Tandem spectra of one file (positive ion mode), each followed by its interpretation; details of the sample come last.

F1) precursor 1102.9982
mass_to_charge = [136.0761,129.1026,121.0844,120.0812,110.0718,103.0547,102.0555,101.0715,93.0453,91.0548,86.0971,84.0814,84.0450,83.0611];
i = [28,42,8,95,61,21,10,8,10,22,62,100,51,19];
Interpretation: By mass alone: 120.0812 C8H10N+, 110.0718 C5H8N3+, 103.0547 C8H7+, 102.0555 C4H8NO2+, 101.0715 C4H9N2O+, 93.0453 C5H5N2+, 91.0548 C7H7+, 86.0971 C5H12N+, 84.0814 C5H10N+, 84.0450 C4H6NO+, 83.0611 C4H7N2+. Often a marker: 120.0812 (phenylalanine immonium), 110.0718 (histidine immonium), 91.0548 (benzyl or tropylium); isomers are possible. Elutes at 353 s.

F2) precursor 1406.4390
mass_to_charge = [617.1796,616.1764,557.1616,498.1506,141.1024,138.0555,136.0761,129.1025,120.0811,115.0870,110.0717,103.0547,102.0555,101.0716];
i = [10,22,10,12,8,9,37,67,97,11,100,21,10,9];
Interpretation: By mass alone: 138.0555 C7H8NO2+, 120.0811 C8H10N+, 115.0870 C5H11N2O+, 110.0717 C5H8N3+, 103.0547 C8H7+, 102.0555 C4H8NO2+, 101.0716 C4H9N2O+. Often a marker: 120.0811 (phenylalanine immonium), 110.0717 (histidine immonium); isomers are possible. Elutes at 164 s.

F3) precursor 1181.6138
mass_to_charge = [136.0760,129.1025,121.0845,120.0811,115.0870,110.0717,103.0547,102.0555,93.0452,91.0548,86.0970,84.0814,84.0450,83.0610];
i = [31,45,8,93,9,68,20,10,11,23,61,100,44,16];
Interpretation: By mass alone: 120.0811 C8H10N+, 115.0870 C5H11N2O+, 110.0717 C5H8N3+, 103.0547 C8H7+, 102.0555 C4H8NO2+, 93.0452 C5H5N2+, 91.0548 C7H7+, 86.0970 C5H12N+, 84.0814 C5H10N+, 84.0450 C4H6NO+, 83.0610 C4H7N2+. Often a marker: 120.0811 (phenylalanine immonium), 110.0717 (histidine immonium), 91.0548 (benzyl or tropylium); isomers are possible. Elutes at 151 s.

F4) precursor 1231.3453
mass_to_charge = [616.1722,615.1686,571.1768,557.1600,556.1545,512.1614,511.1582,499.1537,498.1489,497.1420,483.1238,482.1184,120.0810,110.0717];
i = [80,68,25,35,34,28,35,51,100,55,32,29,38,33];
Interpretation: By mass alone: 120.0810 C8H10N+, 110.0717 C5H8N3+. Often a marker: 120.0810 (phenylalanine immonium), 110.0717 (histidine immonium); isomers are possible. Elutes at 167 s.

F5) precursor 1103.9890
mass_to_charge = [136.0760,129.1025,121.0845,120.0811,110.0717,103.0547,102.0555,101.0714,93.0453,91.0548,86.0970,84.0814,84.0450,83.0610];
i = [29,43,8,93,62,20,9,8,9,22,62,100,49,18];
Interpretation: By mass alone: 120.0811 C8H10N+, 110.0717 C5H8N3+, 103.0547 C8H7+, 102.0555 C4H8NO2+, 101.0714 C4H9N2O+, 93.0453 C5H5N2+, 91.0548 C7H7+, 86.0970 C5H12N+, 84.0814 C5H10N+, 84.0450 C4H6NO+, 83.0610 C4H7N2+. Often a marker: 120.0811 (phenylalanine immonium), 110.0717 (histidine immonium), 91.0548 (benzyl or tropylium); isomers are possible. Elutes at 150 s.

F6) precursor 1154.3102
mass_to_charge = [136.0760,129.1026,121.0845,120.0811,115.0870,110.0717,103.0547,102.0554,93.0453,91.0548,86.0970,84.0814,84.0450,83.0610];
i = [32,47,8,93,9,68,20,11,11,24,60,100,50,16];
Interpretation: By mass alone: 120.0811 C8H10N+, 115.0870 C5H11N2O+, 110.0717 C5H8N3+, 103.0547 C8H7+, 102.0554 C4H8NO2+, 93.0453 C5H5N2+, 91.0548 C7H7+, 86.0970 C5H12N+, 84.0814 C5H10N+, 84.0450 C4H6NO+, 83.0610 C4H7N2+. Often a marker: 120.0811 (phenylalanine immonium), 110.0717 (histidine immonium), 91.0548 (benzyl or tropylium); isomers are possible. Elutes at 151 s.

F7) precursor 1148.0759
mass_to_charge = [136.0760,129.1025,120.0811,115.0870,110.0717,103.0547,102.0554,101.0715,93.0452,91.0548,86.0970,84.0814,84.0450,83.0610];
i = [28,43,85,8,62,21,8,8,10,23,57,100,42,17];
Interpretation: By mass alone: 120.0811 C8H10N+, 115.0870 C5H11N2O+, 110.0717 C5H8N3+, 103.0547 C8H7+, 102.0554 C4H8NO2+, 101.0715 C4H9N2O+, 93.0452 C5H5N2+, 91.0548 C7H7+, 86.0970 C5H12N+, 84.0814 C5H10N+, 84.0450 C4H6NO+, 83.0610 C4H7N2+. Often a marker: 120.0811 (phenylalanine immonium), 110.0717 (histidine immonium), 91.0548 (benzyl or tropylium); isomers are possible. Elutes at 147 s.

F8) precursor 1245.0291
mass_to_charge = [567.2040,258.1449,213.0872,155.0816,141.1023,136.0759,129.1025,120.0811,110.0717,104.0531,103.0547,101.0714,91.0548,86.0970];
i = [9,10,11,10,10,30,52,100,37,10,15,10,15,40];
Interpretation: By mass alone: 120.0811 C8H10N+, 110.0717 C5H8N3+, 103.0547 C8H7+, 101.0714 C4H9N2O+, 91.0548 C7H7+, 86.0970 C5H12N+. Often a marker: 120.0811 (phenylalanine immonium), 110.0717 (histidine immonium), 91.0548 (benzyl or tropylium); isomers are possible. Elutes at 154 s.

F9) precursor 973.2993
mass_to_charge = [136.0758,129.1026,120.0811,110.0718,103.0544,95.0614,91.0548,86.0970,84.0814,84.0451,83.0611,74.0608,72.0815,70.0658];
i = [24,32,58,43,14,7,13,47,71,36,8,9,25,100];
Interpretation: By mass alone: 120.0811 C8H10N+, 110.0718 C5H8N3+, 103.0544 C8H7+, 95.0614 C5H7N2+, 91.0548 C7H7+, 86.0970 C5H12N+, 84.0814 C5H10N+, 84.0451 C4H6NO+, 83.0611 C4H7N2+, 74.0608 C3H8NO+, 72.0815 C4H10N+, 70.0658 C4H8N+. Often a marker: 120.0811 (phenylalanine immonium), 110.0718 (histidine immonium), 86.0970 (leucine or isoleucine immonium); isomers are possible. Elutes at 147 s.

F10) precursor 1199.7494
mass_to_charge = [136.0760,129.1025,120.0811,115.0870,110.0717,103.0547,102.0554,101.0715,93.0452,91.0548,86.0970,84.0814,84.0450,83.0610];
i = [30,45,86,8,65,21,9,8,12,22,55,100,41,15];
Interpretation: By mass alone: 120.0811 C8H10N+, 115.0870 C5H11N2O+, 110.0717 C5H8N3+, 103.0547 C8H7+, 102.0554 C4H8NO2+, 101.0715 C4H9N2O+, 93.0452 C5H5N2+, 91.0548 C7H7+, 86.0970 C5H12N+, 84.0814 C5H10N+, 84.0450 C4H6NO+, 83.0610 C4H7N2+. Often a marker: 120.0811 (phenylalanine immonium), 110.0717 (histidine immonium), 91.0548 (benzyl or tropylium); isomers are possible. Elutes at 149 s.

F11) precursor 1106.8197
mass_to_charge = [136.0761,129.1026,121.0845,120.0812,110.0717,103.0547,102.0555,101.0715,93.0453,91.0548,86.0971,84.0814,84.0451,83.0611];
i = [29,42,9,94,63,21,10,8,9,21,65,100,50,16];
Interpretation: By mass alone: 120.0812 C8H10N+, 110.0717 C5H8N3+, 103.0547 C8H7+, 102.0555 C4H8NO2+, 101.0715 C4H9N2O+, 93.0453 C5H5N2+, 91.0548 C7H7+, 86.0971 C5H12N+, 84.0814 C5H10N+, 84.0451 C4H6NO+, 83.0611 C4H7N2+. Often a marker: 120.0812 (phenylalanine immonium), 110.0717 (histidine immonium), 91.0548 (benzyl or tropylium); isomers are possible. Elutes at 152 s.

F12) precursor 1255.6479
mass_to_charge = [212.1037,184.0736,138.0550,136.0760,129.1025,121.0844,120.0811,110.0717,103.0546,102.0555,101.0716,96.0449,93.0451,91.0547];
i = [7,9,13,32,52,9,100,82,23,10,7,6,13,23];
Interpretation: By mass alone: 120.0811 C8H10N+, 110.0717 C5H8N3+, 103.0546 C8H7+, 102.0555 C4H8NO2+, 101.0716 C4H9N2O+, 96.0449 C5H6NO+, 93.0451 C5H5N2+, 91.0547 C7H7+. Often a marker: 120.0811 (phenylalanine immonium), 110.0717 (histidine immonium), 91.0547 (benzyl or tropylium); isomers are possible. Elutes at 340 s.

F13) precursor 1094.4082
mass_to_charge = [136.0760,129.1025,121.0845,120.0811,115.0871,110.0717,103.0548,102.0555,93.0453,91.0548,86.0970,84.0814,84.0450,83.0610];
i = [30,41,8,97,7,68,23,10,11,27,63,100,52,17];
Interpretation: By mass alone: 120.0811 C8H10N+, 115.0871 C5H11N2O+, 110.0717 C5H8N3+, 103.0548 C8H7+, 102.0555 C4H8NO2+, 93.0453 C5H5N2+, 91.0548 C7H7+, 86.0970 C5H12N+, 84.0814 C5H10N+, 84.0450 C4H6NO+, 83.0610 C4H7N2+. Often a marker: 120.0811 (phenylalanine immonium), 110.0717 (histidine immonium), 91.0548 (benzyl or tropylium); isomers are possible. Elutes at 147 s.

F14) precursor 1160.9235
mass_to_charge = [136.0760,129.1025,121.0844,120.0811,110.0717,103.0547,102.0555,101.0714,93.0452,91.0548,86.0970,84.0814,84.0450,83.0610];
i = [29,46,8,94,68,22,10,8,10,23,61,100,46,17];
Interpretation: By mass alone: 120.0811 C8H10N+, 110.0717 C5H8N3+, 103.0547 C8H7+, 102.0555 C4H8NO2+, 101.0714 C4H9N2O+, 93.0452 C5H5N2+, 91.0548 C7H7+, 86.0970 C5H12N+, 84.0814 C5H10N+, 84.0450 C4H6NO+, 83.0610 C4H7N2+. Often a marker: 120.0811 (phenylalanine immonium), 110.0717 (histidine immonium), 91.0548 (benzyl or tropylium); isomers are possible. Elutes at 150 s.

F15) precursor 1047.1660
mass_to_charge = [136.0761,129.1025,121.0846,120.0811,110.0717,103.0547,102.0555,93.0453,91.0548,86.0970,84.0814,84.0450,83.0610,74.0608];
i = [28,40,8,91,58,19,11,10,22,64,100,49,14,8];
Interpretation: By mass alone: 120.0811 C8H10N+, 110.0717 C5H8N3+, 103.0547 C8H7+, 102.0555 C4H8NO2+, 93.0453 C5H5N2+, 91.0548 C7H7+, 86.0970 C5H12N+, 84.0814 C5H10N+, 84.0450 C4H6NO+, 83.0610 C4H7N2+, 74.0608 C3H8NO+. Often a marker: 120.0811 (phenylalanine immonium), 110.0717 (histidine immonium), 91.0548 (benzyl or tropylium); isomers are possible. Elutes at 149 s.

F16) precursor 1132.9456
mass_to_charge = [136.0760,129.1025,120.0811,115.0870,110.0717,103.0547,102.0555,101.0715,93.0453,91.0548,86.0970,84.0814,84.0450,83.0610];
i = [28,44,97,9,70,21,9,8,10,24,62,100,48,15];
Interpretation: By mass alone: 120.0811 C8H10N+, 115.0870 C5H11N2O+, 110.0717 C5H8N3+, 103.0547 C8H7+, 102.0555 C4H8NO2+, 101.0715 C4H9N2O+, 93.0453 C5H5N2+, 91.0548 C7H7+, 86.0970 C5H12N+, 84.0814 C5H10N+, 84.0450 C4H6NO+, 83.0610 C4H7N2+. Often a marker: 120.0811 (phenylalanine immonium), 110.0717 (histidine immonium), 91.0548 (benzyl or tropylium); isomers are possible. Elutes at 149 s.

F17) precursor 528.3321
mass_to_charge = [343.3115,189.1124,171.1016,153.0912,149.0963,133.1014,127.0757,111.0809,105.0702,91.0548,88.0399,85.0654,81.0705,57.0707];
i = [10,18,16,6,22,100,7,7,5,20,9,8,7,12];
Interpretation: Ion formula probably C31H46NO6+. Elutes at 193 s.
Peak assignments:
- 57.0707 C4H9+
- 81.0705 C6H9+
- 85.0654 C5H9O+
- 91.0548 C7H7+
- 105.0702 C8H9+
- 111.0809 C7H11O+
- 127.0757 C7H11O2+
- 133.1014 C10H13+
- 149.0963 C10H13O+
- 153.0912 C9H13O2+
- 171.1016 C9H15O3+
- 189.1124 C9H17O4+

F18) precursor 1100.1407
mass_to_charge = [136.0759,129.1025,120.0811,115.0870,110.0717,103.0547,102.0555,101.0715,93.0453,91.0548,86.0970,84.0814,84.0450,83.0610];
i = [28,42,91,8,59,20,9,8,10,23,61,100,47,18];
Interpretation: By mass alone: 120.0811 C8H10N+, 115.0870 C5H11N2O+, 110.0717 C5H8N3+, 103.0547 C8H7+, 102.0555 C4H8NO2+, 101.0715 C4H9N2O+, 93.0453 C5H5N2+, 91.0548 C7H7+, 86.0970 C5H12N+, 84.0814 C5H10N+, 84.0450 C4H6NO+, 83.0610 C4H7N2+. Often a marker: 120.0811 (phenylalanine immonium), 110.0717 (histidine immonium), 91.0548 (benzyl or tropylium); isomers are possible. Elutes at 150 s.

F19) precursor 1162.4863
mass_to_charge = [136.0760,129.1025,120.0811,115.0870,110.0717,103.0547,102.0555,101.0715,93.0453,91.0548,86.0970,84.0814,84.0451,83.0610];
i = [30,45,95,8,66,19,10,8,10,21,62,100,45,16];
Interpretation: By mass alone: 120.0811 C8H10N+, 115.0870 C5H11N2O+, 110.0717 C5H8N3+, 103.0547 C8H7+, 102.0555 C4H8NO2+, 101.0715 C4H9N2O+, 93.0453 C5H5N2+, 91.0548 C7H7+, 86.0970 C5H12N+, 84.0814 C5H10N+, 84.0451 C4H6NO+, 83.0610 C4H7N2+. Often a marker: 120.0811 (phenylalanine immonium), 110.0717 (histidine immonium), 91.0548 (benzyl or tropylium); isomers are possible. Elutes at 152 s.

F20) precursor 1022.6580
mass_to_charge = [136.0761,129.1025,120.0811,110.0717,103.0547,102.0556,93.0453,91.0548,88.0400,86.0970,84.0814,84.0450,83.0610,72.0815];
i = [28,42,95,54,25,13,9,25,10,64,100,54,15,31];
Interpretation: By mass alone: 120.0811 C8H10N+, 110.0717 C5H8N3+, 103.0547 C8H7+, 102.0556 C4H8NO2+, 93.0453 C5H5N2+, 91.0548 C7H7+, 88.0400 C3H6NO2+, 86.0970 C5H12N+, 84.0814 C5H10N+, 84.0450 C4H6NO+, 83.0610 C4H7N2+, 72.0815 C4H10N+. Often a marker: 120.0811 (phenylalanine immonium), 110.0717 (histidine immonium), 91.0548 (benzyl or tropylium); isomers are possible. Elutes at 148 s.

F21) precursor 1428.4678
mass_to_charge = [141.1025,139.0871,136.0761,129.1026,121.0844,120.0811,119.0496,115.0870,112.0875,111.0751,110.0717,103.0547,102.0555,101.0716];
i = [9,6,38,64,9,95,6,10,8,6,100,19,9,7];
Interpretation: By mass alone: 139.0871 C7H11N2O+, 120.0811 C8H10N+, 115.0870 C5H11N2O+, 112.0875 C5H10N3+, 110.0717 C5H8N3+, 103.0547 C8H7+, 102.0555 C4H8NO2+, 101.0716 C4H9N2O+. Often a marker: 120.0811 (phenylalanine immonium), 110.0717 (histidine immonium); isomers are possible. Elutes at 353 s.

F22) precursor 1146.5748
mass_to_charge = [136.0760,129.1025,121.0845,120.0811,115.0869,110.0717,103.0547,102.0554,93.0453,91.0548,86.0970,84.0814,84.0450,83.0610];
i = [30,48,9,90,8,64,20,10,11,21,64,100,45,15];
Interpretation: By mass alone: 120.0811 C8H10N+, 115.0869 C5H11N2O+, 110.0717 C5H8N3+, 103.0547 C8H7+, 102.0554 C4H8NO2+, 93.0453 C5H5N2+, 91.0548 C7H7+, 86.0970 C5H12N+, 84.0814 C5H10N+, 84.0450 C4H6NO+, 83.0610 C4H7N2+. Often a marker: 120.0811 (phenylalanine immonium), 110.0717 (histidine immonium), 91.0548 (benzyl or tropylium); isomers are possible. Elutes at 154 s.

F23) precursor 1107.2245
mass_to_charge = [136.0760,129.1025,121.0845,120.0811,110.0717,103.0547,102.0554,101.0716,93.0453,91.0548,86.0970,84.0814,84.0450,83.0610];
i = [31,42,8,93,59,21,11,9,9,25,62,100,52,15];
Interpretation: By mass alone: 120.0811 C8H10N+, 110.0717 C5H8N3+, 103.0547 C8H7+, 102.0554 C4H8NO2+, 101.0716 C4H9N2O+, 93.0453 C5H5N2+, 91.0548 C7H7+, 86.0970 C5H12N+, 84.0814 C5H10N+, 84.0450 C4H6NO+, 83.0610 C4H7N2+. Often a marker: 120.0811 (phenylalanine immonium), 110.0717 (histidine immonium), 91.0548 (benzyl or tropylium); isomers are possible. Elutes at 149 s.

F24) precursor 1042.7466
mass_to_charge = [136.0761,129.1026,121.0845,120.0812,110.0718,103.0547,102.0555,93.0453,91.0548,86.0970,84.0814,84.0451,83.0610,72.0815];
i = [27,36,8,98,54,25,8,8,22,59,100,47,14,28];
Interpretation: By mass alone: 120.0812 C8H10N+, 110.0718 C5H8N3+, 103.0547 C8H7+, 102.0555 C4H8NO2+, 93.0453 C5H5N2+, 91.0548 C7H7+, 86.0970 C5H12N+, 84.0814 C5H10N+, 84.0451 C4H6NO+, 83.0610 C4H7N2+, 72.0815 C4H10N+. Often a marker: 120.0812 (phenylalanine immonium), 110.0718 (histidine immonium), 91.0548 (benzyl or tropylium); isomers are possible. Elutes at 146 s.

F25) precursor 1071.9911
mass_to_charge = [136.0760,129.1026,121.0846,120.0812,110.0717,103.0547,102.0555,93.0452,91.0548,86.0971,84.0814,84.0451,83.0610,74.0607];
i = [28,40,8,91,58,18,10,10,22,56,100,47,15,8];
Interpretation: By mass alone: 120.0812 C8H10N+, 110.0717 C5H8N3+, 103.0547 C8H7+, 102.0555 C4H8NO2+, 93.0452 C5H5N2+, 91.0548 C7H7+, 86.0971 C5H12N+, 84.0814 C5H10N+, 84.0451 C4H6NO+, 83.0610 C4H7N2+, 74.0607 C3H8NO+. Often a marker: 120.0812 (phenylalanine immonium), 110.0717 (histidine immonium), 91.0548 (benzyl or tropylium); isomers are possible. Elutes at 146 s.

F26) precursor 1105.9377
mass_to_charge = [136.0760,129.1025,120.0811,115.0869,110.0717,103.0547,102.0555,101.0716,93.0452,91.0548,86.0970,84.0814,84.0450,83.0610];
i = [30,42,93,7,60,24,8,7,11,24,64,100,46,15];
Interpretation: By mass alone: 120.0811 C8H10N+, 115.0869 C5H11N2O+, 110.0717 C5H8N3+, 103.0547 C8H7+, 102.0555 C4H8NO2+, 101.0716 C4H9N2O+, 93.0452 C5H5N2+, 91.0548 C7H7+, 86.0970 C5H12N+, 84.0814 C5H10N+, 84.0450 C4H6NO+, 83.0610 C4H7N2+. Often a marker: 120.0811 (phenylalanine immonium), 110.0717 (histidine immonium), 91.0548 (benzyl or tropylium); isomers are possible. Elutes at 148 s.

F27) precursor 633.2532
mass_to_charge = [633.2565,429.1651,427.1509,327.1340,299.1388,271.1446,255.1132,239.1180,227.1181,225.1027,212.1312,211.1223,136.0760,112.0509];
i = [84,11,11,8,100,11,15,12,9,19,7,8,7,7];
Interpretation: Ion formula probably C33H37N4O9+. This spectrum alone may not be enough to confirm it. Elutes at 163 s.
Peak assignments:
- 112.0509 C4H6N3O+
- 136.0760 C8H10NO+
- 225.1027 C14H13N2O+
- 227.1181 C14H15N2O+
- 239.1180 C15H15N2O+
- 255.1132 C15H15N2O2+
- 271.1446 C16H19N2O2+
- 299.1388 C17H19N2O3+
- 327.1340 C18H19N2O4+
- 427.1509 C22H23N2O7+
- 429.1651 C17H25N4O9+
- 633.2565 C33H37N4O9+ (precursor)

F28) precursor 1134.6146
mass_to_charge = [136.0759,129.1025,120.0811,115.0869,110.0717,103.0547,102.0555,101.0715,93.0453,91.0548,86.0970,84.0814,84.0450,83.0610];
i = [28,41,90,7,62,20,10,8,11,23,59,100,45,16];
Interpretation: Ion formula probably C56H84N11O14+. Elutes at 150 s.
Peak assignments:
- 83.0610 C4H7N2+
- 84.0450 C4H6NO+
- 84.0814 C5H10N+
- 86.0970 C5H12N+
- 91.0548 C7H7+
- 93.0453 C5H5N2+
- 101.0715 C4H9N2O+
- 102.0555 C4H8NO2+
- 103.0547 C8H7+
- 110.0717 C5H8N3+
- 115.0869 C5H11N2O+
- 120.0811 C8H10N+
- 129.1025 C6H13N2O+
- 136.0759 C8H10NO+

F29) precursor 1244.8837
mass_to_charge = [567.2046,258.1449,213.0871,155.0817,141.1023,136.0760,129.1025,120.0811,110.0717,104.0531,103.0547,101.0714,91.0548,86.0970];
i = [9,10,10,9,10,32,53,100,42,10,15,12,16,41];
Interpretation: By mass alone: 120.0811 C8H10N+, 110.0717 C5H8N3+, 103.0547 C8H7+, 101.0714 C4H9N2O+, 91.0548 C7H7+, 86.0970 C5H12N+. Often a marker: 120.0811 (phenylalanine immonium), 110.0717 (histidine immonium), 91.0548 (benzyl or tropylium); isomers are possible. Elutes at 154 s.

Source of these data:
Organism: Mus musculus
Mass spectrometer: Q Exactive Plus
Extract: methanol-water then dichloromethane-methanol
Latitude and longitude as deposited: 35.19 N, 97.44 W
Health: healthy
Method: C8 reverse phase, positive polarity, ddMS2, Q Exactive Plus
Treatment: uninfected control
Material: plasma
Project: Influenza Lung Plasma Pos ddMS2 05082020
